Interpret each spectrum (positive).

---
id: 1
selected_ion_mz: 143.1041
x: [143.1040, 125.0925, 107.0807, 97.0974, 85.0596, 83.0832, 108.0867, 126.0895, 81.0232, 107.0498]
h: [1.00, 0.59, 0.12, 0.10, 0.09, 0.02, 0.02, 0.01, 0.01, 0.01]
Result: Neutral losses: H2O to 125.0925, CH2O2 to 97.0974. Ion formula probably C6H16NaO2+. Another ion of the same compound would help confirm this. Confidence 0.85. RT = 87 s

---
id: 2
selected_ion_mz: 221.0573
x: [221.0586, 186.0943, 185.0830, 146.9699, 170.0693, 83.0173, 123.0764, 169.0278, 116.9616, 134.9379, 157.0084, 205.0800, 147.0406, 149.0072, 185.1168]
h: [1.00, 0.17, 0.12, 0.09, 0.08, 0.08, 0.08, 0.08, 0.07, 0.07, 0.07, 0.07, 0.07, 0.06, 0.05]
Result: The ion is C10H10ClN4+. A better scan would help confirm this. RT = 84 s

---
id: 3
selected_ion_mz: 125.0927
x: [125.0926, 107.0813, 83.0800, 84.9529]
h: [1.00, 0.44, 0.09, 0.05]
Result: Neutral losses: H2O to 107.0813. Ion formula probably C6H14NaO+. A better scan would help confirm this. Confidence 0.83. RT = 88 s.
Chance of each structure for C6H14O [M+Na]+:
  10% Ethyl tert-butyl ether, CCOC(C)(C)C
  4% 2-Hexanol, CCCCC(C)O
  4% 2-Ethyl-1-butanol, CCC(CC)CO
  4% 3-Methyl-2-pentanol, CCC(C)C(C)O
  4% Pinacolyl alcohol, CC(O)C(C)(C)C
  74% not listed

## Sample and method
Species: Homo sapiens
Mass spectrometer: maXis
Sample: material: skin; clinical group: healthy
Title: DrugMetabolism
Tags: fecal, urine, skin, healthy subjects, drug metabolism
